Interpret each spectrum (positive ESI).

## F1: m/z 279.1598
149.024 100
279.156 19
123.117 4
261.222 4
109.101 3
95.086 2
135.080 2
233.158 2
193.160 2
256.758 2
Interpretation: [M+H]+ of C16H22O4; a weak lead is Dibutyl phthalate, CCCCOC(=O)c1ccccc1C(=O)OCCCC or something close to it. Likely class: Benzene and substituted derivatives. (p = 0.51). Eluted at 7.4 min.
Candidates for C16H22O4 [M+H]+, with the chance of each: Dibutyl phthalate, CCCCOC(=O)c1ccccc1C(=O)OCCCC (51%) | Diisobutyl phthalate, CC(C)COC(=O)c1ccccc1C(=O)OCC(C)C (7%) | MEHP, CCCCC(CC)COC(=O)c1ccccc1C(=O)O (5%) | other (37%)
Peak formulas, by exact mass: 149.024: C8H5O3+ loss of C8H18O | 279.156: C16H23O4+ (precursor)

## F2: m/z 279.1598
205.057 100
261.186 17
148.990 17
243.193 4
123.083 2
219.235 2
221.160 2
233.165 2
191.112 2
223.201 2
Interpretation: The ion is C16H23O4+. This scan alone may not settle the call. Much of the strong signal is not assigned to this ion. Eluted at 7.4 min.

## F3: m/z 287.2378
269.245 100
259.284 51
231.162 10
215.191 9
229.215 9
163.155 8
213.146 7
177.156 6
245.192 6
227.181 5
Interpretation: The ion is C20H31O+. This scan alone may not settle the call. Much of the strong signal is not assigned to this ion. Eluted at 7.5 min.

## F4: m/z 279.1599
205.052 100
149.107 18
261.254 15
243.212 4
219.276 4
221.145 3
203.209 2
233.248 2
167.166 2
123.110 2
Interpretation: The ion is C16H23O4+. This scan alone may not settle the call. Much of the strong signal is not assigned to this ion. Eluted at 7.5 min.

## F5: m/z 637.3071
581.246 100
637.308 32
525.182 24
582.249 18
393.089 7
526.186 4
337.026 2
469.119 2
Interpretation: Precursor loses C4H8 to 581.246. Candidate ion formulas, none certain: C29H49O15+, score 0.32. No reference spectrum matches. Eluted at 7.7 min.

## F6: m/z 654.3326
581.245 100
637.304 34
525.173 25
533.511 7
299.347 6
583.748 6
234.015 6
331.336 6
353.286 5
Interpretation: Ion formula probably C33H54NO8P2+. (p = 0.58). Eluted at 7.8 min.
Candidates for C33H50O8P2 [M+NH4]+, with the chance of each: CC(C)(C)c1ccc(OP2(=O)OCC3(CO2)COP(=O)(Oc2ccc(C(C)(C)C)cc2C(C)(C)C)OC3)c(C(C)(C)C)c1 (33%) | other (67%)
Peak formulas, by exact mass: 331.336: C24H43+ | 353.286: C25H37O+ | 581.245: C29H43O8P2+ loss of C4H11N | 637.304: C33H51O8P2+ loss of NH3

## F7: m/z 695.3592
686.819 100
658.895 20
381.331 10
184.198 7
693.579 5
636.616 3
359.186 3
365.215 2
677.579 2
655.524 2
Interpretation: Ion formula probably C35H57N2O8P2+. This ion alone may not settle the call. Much of the strong signal is not assigned to this ion. Eluted at 7.9 min.

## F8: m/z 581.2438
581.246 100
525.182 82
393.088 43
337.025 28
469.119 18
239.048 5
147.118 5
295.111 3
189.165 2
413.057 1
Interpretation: Precursor loses C4H8 to 525.182. Small ions: 147.118 C11H15+. Candidate ion formulas, none certain: C25H41O15+, score 0.43. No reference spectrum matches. Eluted at 7.9 min.

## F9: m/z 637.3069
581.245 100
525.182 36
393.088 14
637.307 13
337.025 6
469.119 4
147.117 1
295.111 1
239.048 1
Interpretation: Ion formula probably C33H51O8P2+. This ion alone may not settle the call. (p = 0.67). Eluted at 8.0 min.
Peak formulas, by exact mass: 393.088: C15H23O8P2+ | 525.182: C25H35O8P2+ loss of C8H16 | 581.245: C29H43O8P2+ loss of C4H8 | 637.307: C33H51O8P2+ (precursor)

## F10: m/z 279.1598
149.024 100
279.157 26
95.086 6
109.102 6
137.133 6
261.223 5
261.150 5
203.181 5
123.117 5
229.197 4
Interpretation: Likely formula C16H22O4 ([M+H]+, ion C16H23O4+). Likely class: Benzene and substituted derivatives. (p = 0.94). Eluted at 8.3 min.
Candidates for C16H22O4 [M+H]+, with the chance of each: Dibutyl phthalate, CCCCOC(=O)c1ccccc1C(=O)OCCCC (30%) | Diisobutyl phthalate, CC(C)COC(=O)c1ccccc1C(=O)OCC(C)C (7%) | MEHP, CCCCC(CC)COC(=O)c1ccccc1C(=O)O (5%) | other (58%)
Peak formulas, by exact mass: 95.086: C7H11+ loss of C9H12O4 | 109.102: C8H13+ loss of C8H10O4 | 123.117: C9H15+ loss of C7H8O4 | 137.133: C10H17+ loss of C6H6O4 | 149.024: C8H5O3+ loss of C8H18O | 261.150: C16H21O3+ loss of H2O | 279.157: C16H23O4+ (precursor)

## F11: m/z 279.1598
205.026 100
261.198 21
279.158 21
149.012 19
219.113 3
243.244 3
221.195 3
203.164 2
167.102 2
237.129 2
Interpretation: The ion is C16H23O4+. This scan alone may not settle the call. Much of the strong signal is not assigned to this ion. Eluted at 8.3 min.

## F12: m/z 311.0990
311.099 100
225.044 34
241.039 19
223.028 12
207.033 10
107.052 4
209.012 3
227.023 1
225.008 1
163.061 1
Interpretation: Likely siloxane background ion. (p = 0.95). Eluted at 8.3 min.

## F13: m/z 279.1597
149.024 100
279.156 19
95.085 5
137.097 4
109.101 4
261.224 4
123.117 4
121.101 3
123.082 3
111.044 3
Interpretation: [M+H]+ of C16H22O4; a weak lead is Dibutyl phthalate, CCCCOC(=O)c1ccccc1C(=O)OCCCC or something close to it. Likely class: Benzene and substituted derivatives. (p = 0.51). Eluted at 8.5 min.
Candidates for C16H22O4 [M+H]+, with the chance of each: Dibutyl phthalate, CCCCOC(=O)c1ccccc1C(=O)OCCCC (51%) | Diisobutyl phthalate, CC(C)COC(=O)c1ccccc1C(=O)OCC(C)C (7%) | MEHP, CCCCC(CC)COC(=O)c1ccccc1C(=O)O (5%) | other (37%)
Peak formulas, by exact mass: 95.085: C7H11+ loss of C9H12O4 | 109.101: C8H13+ loss of C8H10O4 | 137.097: C9H13O+ loss of C7H10O3 | 149.024: C8H5O3+ loss of C8H18O | 279.156: C16H23O4+ (precursor)

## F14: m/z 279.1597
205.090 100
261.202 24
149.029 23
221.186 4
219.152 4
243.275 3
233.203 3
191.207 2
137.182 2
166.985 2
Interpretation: Likely formula C16H22O4 ([M+H]+, ion C16H23O4+). Much of the strong signal is not assigned to this ion. Eluted at 8.5 min.

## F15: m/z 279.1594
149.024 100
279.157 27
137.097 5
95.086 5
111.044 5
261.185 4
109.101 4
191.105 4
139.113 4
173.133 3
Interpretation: Likely formula C16H22O4 ([M+H]+, ion C16H23O4+). Likely class: Benzene and substituted derivatives. (p = 0.94). Eluted at 8.8 min.
Candidates for C16H22O4 [M+H]+, with the chance of each: Dibutyl phthalate, CCCCOC(=O)c1ccccc1C(=O)OCCCC (30%) | Diisobutyl phthalate, CC(C)COC(=O)c1ccccc1C(=O)OCC(C)C (7%) | MEHP, CCCCC(CC)COC(=O)c1ccccc1C(=O)O (5%) | other (58%)
Peak formulas, by exact mass: 95.086: C7H11+ loss of C9H12O4 | 109.101: C8H13+ loss of C8H10O4 | 111.044: C6H7O2+ loss of C10H16O2 | 137.097: C9H13O+ loss of C7H10O3 | 149.024: C8H5O3+ loss of C8H18O | 279.157: C16H23O4+ (precursor)

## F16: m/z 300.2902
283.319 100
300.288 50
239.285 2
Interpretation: The ion is C18H38NO2+. This scan alone may not settle the call. Much of the strong signal is not assigned to this ion. Eluted at 8.9 min.

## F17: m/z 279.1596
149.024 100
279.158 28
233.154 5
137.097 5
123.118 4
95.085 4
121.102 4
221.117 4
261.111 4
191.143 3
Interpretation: Likely formula C16H22O4 ([M+H]+, ion C16H23O4+). Likely class: Benzene and substituted derivatives. (p = 0.94). Eluted at 9.0 min.
Candidates for C16H22O4 [M+H]+, with the chance of each: Dibutyl phthalate, CCCCOC(=O)c1ccccc1C(=O)OCCCC (30%) | Diisobutyl phthalate, CC(C)COC(=O)c1ccccc1C(=O)OCC(C)C (7%) | MEHP, CCCCC(CC)COC(=O)c1ccccc1C(=O)O (5%) | other (58%)
Peak formulas, by exact mass: 95.085: C7H11+ loss of C9H12O4 | 123.118: C9H15+ loss of C7H8O4 | 137.097: C9H13O+ loss of C7H10O3 | 149.024: C8H5O3+ loss of C8H18O | 233.154: C15H21O2+ loss of CH2O2 | 279.158: C16H23O4+ (precursor)

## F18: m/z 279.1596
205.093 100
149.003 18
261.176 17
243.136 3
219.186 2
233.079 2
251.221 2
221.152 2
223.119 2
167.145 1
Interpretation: The ion is C16H23O4+. This scan alone may not settle the call. Much of the strong signal is not assigned to this ion. Eluted at 9.0 min.

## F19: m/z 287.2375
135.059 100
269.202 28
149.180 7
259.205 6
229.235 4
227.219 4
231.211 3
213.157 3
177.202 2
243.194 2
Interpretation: Ion formula probably C20H31O+. This scan alone may not settle the call. Eluted at 9.0 min.

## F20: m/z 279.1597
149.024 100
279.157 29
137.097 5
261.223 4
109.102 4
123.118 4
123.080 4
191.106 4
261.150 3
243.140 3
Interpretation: Likely formula C16H22O4 ([M+H]+, ion C16H23O4+). Likely class: Benzene and substituted derivatives. (p = 0.95). Eluted at 9.1 min.
Candidates for C16H22O4 [M+H]+, with the chance of each: Dibutyl phthalate, CCCCOC(=O)c1ccccc1C(=O)OCCCC (30%) | Diisobutyl phthalate, CC(C)COC(=O)c1ccccc1C(=O)OCC(C)C (7%) | MEHP, CCCCC(CC)COC(=O)c1ccccc1C(=O)O (5%) | other (58%)
Peak formulas, by exact mass: 109.102: C8H13+ loss of C8H10O4 | 137.097: C9H13O+ loss of C7H10O3 | 149.024: C8H5O3+ loss of C8H18O | 279.157: C16H23O4+ (precursor)

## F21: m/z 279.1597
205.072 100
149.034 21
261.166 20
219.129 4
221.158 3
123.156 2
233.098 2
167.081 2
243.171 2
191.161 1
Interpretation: The ion is C16H23O4+. This scan alone may not settle the call. Much of the strong signal is not assigned to this ion. Eluted at 9.1 min.

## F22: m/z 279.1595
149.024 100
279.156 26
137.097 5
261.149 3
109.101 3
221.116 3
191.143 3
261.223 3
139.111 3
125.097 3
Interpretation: [M+H]+ of C16H22O4; a weak lead is Dibutyl phthalate, CCCCOC(=O)c1ccccc1C(=O)OCCCC or something close to it. Likely class: Benzene and substituted derivatives. (p = 0.50). Eluted at 9.3 min.
Candidates for C16H22O4 [M+H]+, with the chance of each: Dibutyl phthalate, CCCCOC(=O)c1ccccc1C(=O)OCCCC (50%) | Diisobutyl phthalate, CC(C)COC(=O)c1ccccc1C(=O)OCC(C)C (7%) | MEHP, CCCCC(CC)COC(=O)c1ccccc1C(=O)O (5%) | other (38%)
Peak formulas, by exact mass: 137.097: C9H13O+ loss of C7H10O3 | 149.024: C8H5O3+ loss of C8H18O | 279.156: C16H23O4+ (precursor)

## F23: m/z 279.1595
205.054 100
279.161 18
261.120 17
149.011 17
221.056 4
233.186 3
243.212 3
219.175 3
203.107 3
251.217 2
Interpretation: The ion is C16H23O4+. This scan alone may not settle the call. Much of the strong signal is not assigned to this ion. Eluted at 9.3 min.

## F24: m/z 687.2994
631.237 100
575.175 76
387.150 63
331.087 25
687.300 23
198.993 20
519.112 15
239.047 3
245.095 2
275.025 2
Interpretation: Precursor loses C4H8 to 631.237. Candidate ion formulas, none certain: C29H52O16P+, score 0.19. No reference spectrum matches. Eluted at 9.4 min.

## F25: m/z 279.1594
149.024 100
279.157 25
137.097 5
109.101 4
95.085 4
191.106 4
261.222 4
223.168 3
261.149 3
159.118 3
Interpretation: [M+H]+ of C16H22O4; a weak lead is Dibutyl phthalate, CCCCOC(=O)c1ccccc1C(=O)OCCCC or something close to it. Likely class: Benzene and substituted derivatives. (p = 0.50). Eluted at 9.5 min.
Candidates for C16H22O4 [M+H]+, with the chance of each: Dibutyl phthalate, CCCCOC(=O)c1ccccc1C(=O)OCCCC (50%) | Diisobutyl phthalate, CC(C)COC(=O)c1ccccc1C(=O)OCC(C)C (7%) | MEHP, CCCCC(CC)COC(=O)c1ccccc1C(=O)O (5%) | other (38%)
Peak formulas, by exact mass: 95.085: C7H11+ loss of C9H12O4 | 109.101: C8H13+ loss of C8H10O4 | 137.097: C9H13O+ loss of C7H10O3 | 149.024: C8H5O3+ loss of C8H18O | 191.106: C12H15O2+ loss of C4H8O2 | 279.157: C16H23O4+ (precursor)

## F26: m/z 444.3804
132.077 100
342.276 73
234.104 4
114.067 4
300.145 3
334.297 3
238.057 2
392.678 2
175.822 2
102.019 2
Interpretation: Candidate ion formulas, none certain: C24H50N3O4+, score 0.60. Top candidate: [M+H]+ of C24H49N3O4. Under C24H50N3O4+: main product ions: 342.276 C18H36N3O3+, 132.077 C4H10N3O2+. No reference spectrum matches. Eluted at 9.6 min.

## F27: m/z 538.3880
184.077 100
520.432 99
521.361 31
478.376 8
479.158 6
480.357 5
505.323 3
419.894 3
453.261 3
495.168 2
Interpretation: Ion formula probably C27H57NO7P+. Likely class: Glycerophospholipids. (p = 0.68). Eluted at 9.6 min.
Peak formulas, by exact mass: 184.077: C12H10NO+ | 521.361: C27H54O7P+ loss of NH3

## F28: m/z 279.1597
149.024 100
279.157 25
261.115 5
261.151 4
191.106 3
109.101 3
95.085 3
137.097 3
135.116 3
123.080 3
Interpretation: Likely formula C16H22O4 ([M+H]+, ion C16H23O4+). Likely class: Benzene and substituted derivatives. (p = 0.96). Eluted at 9.7 min.
Candidates for C16H22O4 [M+H]+, with the chance of each: Dibutyl phthalate, CCCCOC(=O)c1ccccc1C(=O)OCCCC (30%) | Diisobutyl phthalate, CC(C)COC(=O)c1ccccc1C(=O)OCC(C)C (7%) | MEHP, CCCCC(CC)COC(=O)c1ccccc1C(=O)O (5%) | other (58%)
Peak formulas, by exact mass: 149.024: C8H5O3+ loss of C8H18O | 279.157: C16H23O4+ (precursor)

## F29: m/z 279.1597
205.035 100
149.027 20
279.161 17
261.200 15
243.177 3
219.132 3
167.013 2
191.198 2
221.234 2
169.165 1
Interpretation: The ion is C16H23O4+. This scan alone may not settle the call. Much of the strong signal is not assigned to this ion. Eluted at 9.7 min.

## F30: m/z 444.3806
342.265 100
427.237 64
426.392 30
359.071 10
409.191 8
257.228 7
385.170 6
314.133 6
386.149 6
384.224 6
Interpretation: Ion formula probably C24H50N3O4+. This scan alone may not settle the call. Eluted at 9.7 min.

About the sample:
Organism: Homo sapiens
MS platform: LTQ Velos ETD
Method: lipidomics LC-MS/MS positive mode
Clinical group: reference population (no known metabolic disease)
Material: cerebrospinal fluid
Study: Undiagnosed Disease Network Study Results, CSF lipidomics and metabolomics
